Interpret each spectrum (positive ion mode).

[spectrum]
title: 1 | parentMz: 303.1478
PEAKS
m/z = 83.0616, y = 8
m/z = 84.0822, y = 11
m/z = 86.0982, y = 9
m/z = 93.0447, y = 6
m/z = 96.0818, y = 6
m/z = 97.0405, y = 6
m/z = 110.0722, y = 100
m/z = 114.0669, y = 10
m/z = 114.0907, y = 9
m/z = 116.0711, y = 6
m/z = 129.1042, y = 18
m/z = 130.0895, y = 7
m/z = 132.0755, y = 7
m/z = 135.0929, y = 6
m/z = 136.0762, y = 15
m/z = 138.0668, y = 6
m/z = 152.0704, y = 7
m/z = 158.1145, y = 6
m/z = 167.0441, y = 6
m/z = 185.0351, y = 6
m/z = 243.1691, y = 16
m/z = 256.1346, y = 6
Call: Fragments with one fitting formula: 129.1042 C6H13N2O+, 116.0711 C5H10NO2+, 97.0405 C4H5N2O+, 96.0818 C6H10N+, 86.0982 C5H12N+, 84.0822 C5H10N+, 83.0616 C4H7N2+. No formula scored well. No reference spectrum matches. Observed at 0.4 min.

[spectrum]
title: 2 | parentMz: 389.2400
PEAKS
m/z = 72.0815, y = 14, assignment = C4H10N+
m/z = 84.0839, y = 10
m/z = 86.0987, y = 11
m/z = 102.0556, y = 9, assignment = C4H8NO2+
m/z = 103.0559, y = 12, assignment = C8H7+
m/z = 120.0811, y = 100, assignment = C8H10N+
m/z = 121.0829, y = 9
m/z = 129.0668, y = 12, assignment = C5H9N2O2+
m/z = 129.1031, y = 26, assignment = C6H13N2O+
m/z = 131.0823, y = 37, assignment = C5H11N2O2+
m/z = 132.1022, y = 41, assignment = C6H14NO2+
m/z = 143.1192, y = 24, assignment = C7H15N2O+
m/z = 157.1351, y = 22, assignment = C8H17N2O+
m/z = 159.0791, y = 28, assignment = C9H9N3+•
m/z = 159.1157, y = 25
m/z = 169.0973, y = 43, assignment = C8H13N2O2+
m/z = 187.1109, y = 11, assignment = C11H13N3+•
m/z = 203.1400, y = 29, assignment = C9H19N2O3+
m/z = 231.1019, y = 12, assignment = C14H15O3+
m/z = 240.1338, y = 11
m/z = 244.1342, y = 8, assignment = C15H18NO2+
m/z = 261.1569, y = 15, assignment = C10H21N4O4+
Call: Likely formula C17H32N4O6 ([M+H]+, ion C17H33N4O6+). Class: Polypeptides. This scan alone may not settle the call. Observed at 2.6 min.

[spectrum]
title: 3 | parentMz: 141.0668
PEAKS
m/z = 68.0508, y = 5, assignment = C4H6N+
m/z = 78.0429, y = 2
m/z = 81.0456, y = 100, assignment = C4H5N2+
m/z = 82.0502, y = 6
m/z = 84.0831, y = 4
m/z = 84.9606, y = 1
m/z = 94.0337, y = 2
m/z = 95.0614, y = 46, assignment = C5H7N2+
m/z = 96.0426, y = 2
m/z = 96.0625, y = 3
m/z = 103.0547, y = 2
m/z = 104.0590, y = 6
m/z = 105.0624, y = 2
m/z = 113.0317, y = 4
m/z = 118.9456, y = 1
m/z = 119.9204, y = 4
m/z = 122.0691, y = 4
m/z = 123.0568, y = 8, assignment = C6H7N2O+
m/z = 131.0207, y = 1
Call: Tentatively imidazole propionate, O=C(O)CCc1c[nH]cn1 (C6H8N2O2, [M+H]+). Observed at 0.3 min.
Candidates for C6H8N2O2 [M+H]+, with the chance of each: 0.70 imidazole propionate, O=C(O)CCc1c[nH]cn1 | 0.30 none of these

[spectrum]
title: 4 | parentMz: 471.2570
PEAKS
m/z = 70.0656, y = 25, assignment = C4H8N+
m/z = 125.0737, y = 20
m/z = 132.1037, y = 24, assignment = C6H14NO2+
m/z = 195.0776, y = 100, assignment = C9H11N2O3+
m/z = 197.1294, y = 49, assignment = C10H17N2O2+
m/z = 198.1239, y = 45
m/z = 218.0950, y = 25
m/z = 226.1191, y = 75, assignment = C10H16N3O3+
m/z = 236.1047, y = 28, assignment = C11H14N3O3+
m/z = 242.1507, y = 88, assignment = C11H20N3O3+
m/z = 243.1351, y = 92
m/z = 244.1321, y = 19
m/z = 253.1201, y = 20
m/z = 260.1620, y = 29, assignment = C11H22N3O4+
m/z = 264.0990, y = 48, assignment = C12H14N3O4+
m/z = 281.1254, y = 27, assignment = C12H17N4O4+
m/z = 306.1090, y = 73
m/z = 323.1352, y = 31
m/z = 340.1622, y = 28, assignment = C14H22N5O5+
m/z = 340.1865, y = 27
m/z = 357.2130, y = 79
m/z = 437.2044, y = 56
Call: Likely formula C20H34N6O7 ([M+H]+, ion C20H35N6O7+). Observed at 2.6 min.
Candidates for C20H34N6O7 [M+H]+, with the chance of each: 0.12 CC(C)CC(NC(=O)C(CCC(N)=O)NC(=O)C1CCCN1C(=O)C(N)CC(N)=O)C(=O)O (in silico) | 0.07 CCC(C)C(NC(=O)C(CCC(N)=O)NC(=O)C1CCCN1C(=O)C(N)CC(N)=O)C(=O)O (in silico) | 0.81 none of these

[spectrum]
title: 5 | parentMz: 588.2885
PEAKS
m/z = 70.0661, y = 5, assignment = C4H8N+
m/z = 86.0972, y = 5, assignment = C5H12N+
m/z = 144.0844, y = 5
m/z = 148.0601, y = 6
m/z = 199.1086, y = 6, assignment = C9H15N2O3+
m/z = 215.1415, y = 42, assignment = C10H19N2O3+
m/z = 216.1456, y = 9
m/z = 243.1384, y = 6, assignment = C16H19O2+
m/z = 245.1141, y = 100, assignment = C10H17N2O5+
m/z = 246.1192, y = 11
m/z = 301.1505, y = 5
m/z = 326.1737, y = 9, assignment = C15H24N3O5+
m/z = 346.1620, y = 18, assignment = C14H24N3O7+
Call: Likely formula C25H41N5O11 ([M+H]+, ion C25H42N5O11+). Observed at 2.4 min.
Candidates for C25H41N5O11 [M+H]+, with the chance of each: 0.13 CCC(C)C(NC(=O)C(N)CCC(=O)O)C(=O)NC(C(=O)N1CCCC1C(=O)NC(CCC(=O)O)C(=O)O)C(C)O (in silico) | 0.06 CC(C)CC(NC(=O)C(N)CCC(=O)O)C(=O)NC(C(=O)N1CCCC1C(=O)NC(CCC(=O)O)C(=O)O)C(C)O (in silico) | 0.81 none of these

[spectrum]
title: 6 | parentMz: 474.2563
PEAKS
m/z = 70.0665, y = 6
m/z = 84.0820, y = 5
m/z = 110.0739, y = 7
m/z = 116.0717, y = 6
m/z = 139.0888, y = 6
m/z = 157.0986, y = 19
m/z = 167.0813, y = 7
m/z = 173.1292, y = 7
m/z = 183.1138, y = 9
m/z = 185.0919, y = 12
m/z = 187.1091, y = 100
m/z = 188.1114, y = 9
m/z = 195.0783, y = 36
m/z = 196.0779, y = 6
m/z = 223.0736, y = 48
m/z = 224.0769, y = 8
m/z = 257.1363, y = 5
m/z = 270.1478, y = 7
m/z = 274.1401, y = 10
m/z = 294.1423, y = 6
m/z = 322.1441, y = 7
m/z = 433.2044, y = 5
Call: Fragments with one fitting formula: 139.0888 C7H11N2O+, 116.0717 C5H10NO2+, 84.0820 C5H10N+, 70.0665 C4H8N+. No formula scored well. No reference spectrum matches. Observed at 2.1 min.

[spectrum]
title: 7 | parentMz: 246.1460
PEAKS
m/z = 69.0732, y = 5
m/z = 80.0135, y = 7, assignment = C4H2NO+
m/z = 84.0828, y = 5
m/z = 84.9609, y = 11
m/z = 85.0418, y = 6
m/z = 86.0970, y = 11, assignment = C5H12N+
m/z = 98.0249, y = 19, assignment = C4H4NO2+
m/z = 100.0767, y = 13, assignment = C5H10NO+
m/z = 110.0245, y = 48, assignment = C5H4NO2+
m/z = 113.1074, y = 32, assignment = C6H13N2+
m/z = 124.0402, y = 22, assignment = C6H6NO2+
m/z = 138.0217, y = 5
m/z = 138.0916, y = 5, assignment = C8H12NO+
m/z = 141.1037, y = 100, assignment = C7H13N2O+
m/z = 155.1199, y = 5, assignment = C8H15N2O+
m/z = 156.0350, y = 10
m/z = 166.0871, y = 55, assignment = C9H12NO2+
m/z = 183.1122, y = 5
m/z = 192.0565, y = 5
m/z = 202.0407, y = 6
m/z = 206.0621, y = 6
m/z = 212.0904, y = 14
Call: Tentatively Asn-Leu, CC(C)CC(NC(=O)C(N)CC(N)=O)C(=O)O or a related isomer (C10H19N3O4, [M+H]+). Class: Carboxylic acids and derivatives. Observed at 0.6 min.
Candidates for C10H19N3O4 [M+H]+, with the chance of each: 0.63 Asn-Leu, CC(C)CC(NC(=O)C(N)CC(N)=O)C(=O)O | 0.04 Asparaginyl-Isoleucine, CCC(C)C(NC(=O)C(N)CC(N)=O)C(=O)O | 0.33 none of these

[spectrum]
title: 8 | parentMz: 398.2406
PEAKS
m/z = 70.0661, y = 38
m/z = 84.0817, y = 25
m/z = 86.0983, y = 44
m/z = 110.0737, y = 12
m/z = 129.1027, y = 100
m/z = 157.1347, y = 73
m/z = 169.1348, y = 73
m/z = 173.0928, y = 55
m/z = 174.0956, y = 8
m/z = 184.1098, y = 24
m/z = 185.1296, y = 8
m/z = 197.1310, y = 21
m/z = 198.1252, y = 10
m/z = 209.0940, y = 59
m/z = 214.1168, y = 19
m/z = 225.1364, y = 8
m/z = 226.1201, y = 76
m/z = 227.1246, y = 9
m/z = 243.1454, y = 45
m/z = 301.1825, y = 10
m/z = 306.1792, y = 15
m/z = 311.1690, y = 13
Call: Fragments with one fitting formula: 84.0817 C5H10N+, 70.0661 C4H8N+. No formula scored well. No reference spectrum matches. Observed at 2.7 min.

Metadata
Organism or sample type: Acinonyx jubatus
Acquired on: maXis
Health: healthy
Treatment: original diet (Special Beef)
Method: C18 positive ESI maXis
Material: feces
Project: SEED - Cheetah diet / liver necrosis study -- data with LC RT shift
